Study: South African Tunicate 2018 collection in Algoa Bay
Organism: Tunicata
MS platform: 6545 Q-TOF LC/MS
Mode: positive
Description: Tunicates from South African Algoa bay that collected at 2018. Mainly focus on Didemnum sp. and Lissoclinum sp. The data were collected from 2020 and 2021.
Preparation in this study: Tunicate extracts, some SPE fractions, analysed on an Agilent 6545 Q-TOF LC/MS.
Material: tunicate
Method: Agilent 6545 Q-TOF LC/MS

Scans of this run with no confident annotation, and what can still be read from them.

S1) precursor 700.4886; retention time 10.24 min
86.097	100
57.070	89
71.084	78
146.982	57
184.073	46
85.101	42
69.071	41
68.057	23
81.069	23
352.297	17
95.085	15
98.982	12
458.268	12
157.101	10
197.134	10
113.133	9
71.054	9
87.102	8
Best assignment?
Probably PC 28:0, C36H72NO8P, as [M+Na]+. Estimated probability 0.87.
Peak formulas, by exact mass: 57.070 = C4H9+; 81.069 = C6H9+; 85.101 = C6H13+; 86.097 = C5H12N+; 95.085 = C7H11+; 146.982 = C2H5NaO4P+; 157.101 = C12H13+

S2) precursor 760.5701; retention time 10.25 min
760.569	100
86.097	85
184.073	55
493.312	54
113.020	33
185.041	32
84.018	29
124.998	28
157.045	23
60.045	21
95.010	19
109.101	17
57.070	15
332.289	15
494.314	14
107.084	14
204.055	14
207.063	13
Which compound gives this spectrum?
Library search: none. No formula scored well. Small ions: 109.101 C8H13+, 86.097 C5H12N+, 60.045 C2H6NO+, 57.070 C4H9+.

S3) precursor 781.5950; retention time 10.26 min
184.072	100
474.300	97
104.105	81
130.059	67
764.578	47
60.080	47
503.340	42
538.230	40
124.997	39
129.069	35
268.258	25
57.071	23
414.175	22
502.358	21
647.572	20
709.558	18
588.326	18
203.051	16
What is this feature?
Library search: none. No formula scored well. Small ions: 129.069 C10H9+, 60.080 C3H10N+.

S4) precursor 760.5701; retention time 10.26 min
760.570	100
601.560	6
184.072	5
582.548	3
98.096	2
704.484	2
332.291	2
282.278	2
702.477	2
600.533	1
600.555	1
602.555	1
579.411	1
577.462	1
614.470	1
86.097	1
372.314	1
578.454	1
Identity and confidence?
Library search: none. No formula scored well. Small ions: 98.096 C6H12N+, 86.097 C5H12N+.

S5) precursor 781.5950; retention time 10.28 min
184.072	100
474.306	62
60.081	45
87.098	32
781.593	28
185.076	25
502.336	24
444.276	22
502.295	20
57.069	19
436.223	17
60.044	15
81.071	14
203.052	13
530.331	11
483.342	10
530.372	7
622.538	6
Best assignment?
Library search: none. No formula scored well. Small ions: 60.081 C3H10N+, 60.044 C2H6NO+.

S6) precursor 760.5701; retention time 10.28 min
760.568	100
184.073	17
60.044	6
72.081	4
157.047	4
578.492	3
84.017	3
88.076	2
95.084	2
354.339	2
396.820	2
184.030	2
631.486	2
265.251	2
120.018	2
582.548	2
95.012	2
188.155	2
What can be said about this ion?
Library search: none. No formula scored well. Small ions: 95.012 C5H3O2+, 88.076 C4H10NO+, 72.081 C4H10N+, 60.044 C2H6NO+.

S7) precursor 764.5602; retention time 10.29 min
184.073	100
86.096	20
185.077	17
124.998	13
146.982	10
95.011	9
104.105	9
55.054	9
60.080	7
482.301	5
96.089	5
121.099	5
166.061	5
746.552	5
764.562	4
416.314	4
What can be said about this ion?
Probably PC O-36:6, C44H78NO7P, as [M+H]+. Estimated probability 0.85.
Peak formulas, by exact mass: 55.054 = C4H7+; 60.080 = C3H10N+; 86.096 = C5H12N+; 416.314 = C26H42NO3+; 482.301 = C26H45NO5P+; 764.562 = C44H79NO7P+ precursor

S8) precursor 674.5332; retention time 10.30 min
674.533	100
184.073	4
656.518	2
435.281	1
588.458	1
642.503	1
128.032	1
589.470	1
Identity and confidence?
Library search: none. No formula scored well. Precursor loses H2O to 656.518, CH4O to 642.503.

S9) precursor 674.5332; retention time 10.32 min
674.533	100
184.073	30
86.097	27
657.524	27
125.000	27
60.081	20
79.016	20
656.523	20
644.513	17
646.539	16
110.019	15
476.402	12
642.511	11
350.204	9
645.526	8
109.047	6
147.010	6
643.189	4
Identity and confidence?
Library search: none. No formula scored well. Precursor loses H2O to 656.523. Small ions: 86.097 C5H12N+, 60.081 C3H10N+.

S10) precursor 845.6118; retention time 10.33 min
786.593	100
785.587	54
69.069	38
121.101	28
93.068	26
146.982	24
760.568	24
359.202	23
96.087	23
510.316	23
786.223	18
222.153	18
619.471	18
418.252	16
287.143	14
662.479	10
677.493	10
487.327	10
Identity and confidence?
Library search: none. No formula scored well. Precursor loses C2H4O2 to 785.587. Small ions: 121.101 C9H13+, 69.069 C5H9+.

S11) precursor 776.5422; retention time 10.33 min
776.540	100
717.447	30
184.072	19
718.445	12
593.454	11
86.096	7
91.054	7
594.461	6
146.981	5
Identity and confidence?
Best ion formula, uncertain: C41H79NO10P+. This scan alone may not settle the call. Estimated probability 0.77.
Peak formulas, by exact mass: 86.096 = C5H12N+; 91.054 = C7H7+; 594.461 = C35H65NO4P+ (loss of C6H14O6); 776.540 = C41H79NO10P+ precursor

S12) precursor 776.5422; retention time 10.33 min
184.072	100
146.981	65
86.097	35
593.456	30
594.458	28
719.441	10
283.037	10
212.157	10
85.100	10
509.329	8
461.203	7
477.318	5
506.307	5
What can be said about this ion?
Best ion formula, uncertain: C41H79NO10P+. This scan alone may not settle the call. Estimated probability 0.77.
Peak formulas, by exact mass: 85.100 = C6H13+; 86.097 = C5H12N+; 506.307 = C21H49NO10P+; 593.456 = C39H61O4+ (loss of C2H18NO6P)

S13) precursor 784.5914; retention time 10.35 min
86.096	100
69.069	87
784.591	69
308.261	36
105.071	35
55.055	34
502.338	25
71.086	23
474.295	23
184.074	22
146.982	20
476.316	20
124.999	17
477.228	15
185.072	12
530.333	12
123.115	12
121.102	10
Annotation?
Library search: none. No formula scored well. Small ions: 86.096 C5H12N+, 71.086 C5H11+, 69.069 C5H9+, 55.055 C4H7+.

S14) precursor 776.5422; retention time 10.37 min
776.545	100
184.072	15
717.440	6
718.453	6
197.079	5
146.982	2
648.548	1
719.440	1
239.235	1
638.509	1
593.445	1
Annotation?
Probably PS 35:1, C41H78NO10P, as [M+H]+. Estimated probability 0.74.
Peak formulas, by exact mass: 197.079 = C10H13O4+; 239.235 = C16H31O+; 638.509 = C34H73NO7P+ (loss of C7H6O3); 776.545 = C41H79NO10P+ precursor

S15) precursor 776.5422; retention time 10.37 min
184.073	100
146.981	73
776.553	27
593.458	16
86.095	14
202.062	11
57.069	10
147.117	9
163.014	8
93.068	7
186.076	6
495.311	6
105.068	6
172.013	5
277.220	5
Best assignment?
Best ion formula, uncertain: C41H79NO10P+. Estimated probability 0.54.
Peak formulas, by exact mass: 57.069 = C4H9+; 147.117 = C11H15+; 202.062 = C8H13NO3P+
